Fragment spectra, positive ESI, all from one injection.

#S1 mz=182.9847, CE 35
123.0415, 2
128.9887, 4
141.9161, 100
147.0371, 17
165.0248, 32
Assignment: Likely inorganic or metal-containing ion. This scan alone may not settle the call. The spectrum may be mixed. Retention 7.6 min.

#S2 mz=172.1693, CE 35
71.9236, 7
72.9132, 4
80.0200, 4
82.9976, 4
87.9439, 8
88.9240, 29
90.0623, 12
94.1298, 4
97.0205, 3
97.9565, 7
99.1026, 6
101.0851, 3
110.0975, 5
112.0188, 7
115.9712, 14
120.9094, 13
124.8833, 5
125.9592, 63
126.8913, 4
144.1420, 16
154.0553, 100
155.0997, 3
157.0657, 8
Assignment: Ion formula probably C10H22NO+. This scan alone may not settle the call. Much of the strong signal is not assigned to this ion. The spectrum may be mixed. Retention 7.5 min.

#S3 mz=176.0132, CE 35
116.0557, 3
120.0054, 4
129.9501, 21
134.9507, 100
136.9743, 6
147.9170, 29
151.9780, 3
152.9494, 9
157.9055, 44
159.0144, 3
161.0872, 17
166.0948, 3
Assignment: Likely inorganic or metal-containing ion. Retention 7.9 min.

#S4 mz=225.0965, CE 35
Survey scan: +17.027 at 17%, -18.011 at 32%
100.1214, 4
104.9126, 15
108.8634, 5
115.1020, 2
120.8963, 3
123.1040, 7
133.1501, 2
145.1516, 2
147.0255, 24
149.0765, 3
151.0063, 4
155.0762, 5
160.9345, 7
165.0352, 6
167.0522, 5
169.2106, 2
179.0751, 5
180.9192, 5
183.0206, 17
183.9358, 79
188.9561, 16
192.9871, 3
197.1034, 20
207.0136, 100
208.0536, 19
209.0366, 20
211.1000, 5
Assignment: Ion formula probably C8H17O7+. Another ion of the same compound would help confirm this. Much of the strong signal is not assigned to this ion. Retention 8.0 min.

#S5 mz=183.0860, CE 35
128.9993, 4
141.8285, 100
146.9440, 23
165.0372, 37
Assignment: The ion is C6H15O6+. This scan alone may not settle the call. Much of the strong signal is not assigned to this ion. The spectrum may be mixed. Retention 7.4 min.

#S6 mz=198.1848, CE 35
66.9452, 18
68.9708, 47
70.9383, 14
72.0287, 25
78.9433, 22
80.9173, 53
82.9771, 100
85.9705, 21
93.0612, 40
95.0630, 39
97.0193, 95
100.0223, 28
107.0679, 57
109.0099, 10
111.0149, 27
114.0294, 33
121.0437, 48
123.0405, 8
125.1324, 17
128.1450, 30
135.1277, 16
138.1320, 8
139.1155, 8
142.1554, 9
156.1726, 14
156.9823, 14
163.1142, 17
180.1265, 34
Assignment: The ion is C12H24NO+. This scan alone may not settle the call. Much of the strong signal is not assigned to this ion. The spectrum may be mixed. Retention 7.6 min.

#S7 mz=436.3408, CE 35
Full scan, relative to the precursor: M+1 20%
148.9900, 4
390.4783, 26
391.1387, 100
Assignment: Ion formula probably C26H46NO4+. This scan alone may not settle the call. Much of the strong signal is not assigned to this ion. Retention 7.5 min.

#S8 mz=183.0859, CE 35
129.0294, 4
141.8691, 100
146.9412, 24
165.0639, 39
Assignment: The ion is C6H15O6+. This scan alone may not settle the call. Much of the strong signal is not assigned to this ion. The spectrum may be mixed. Retention 8.0 min.

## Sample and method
Listed for the study as a whole: Petroselinum crispum, blank sample
Instrument: LTQ-FT (Thermo Fisher Scientific)
This injection: organism: Petroselinum crispum; tissue: shoot; treatment: greenhouse grown, 34S labeled
Study: LC-MS analysis of parsley
Repository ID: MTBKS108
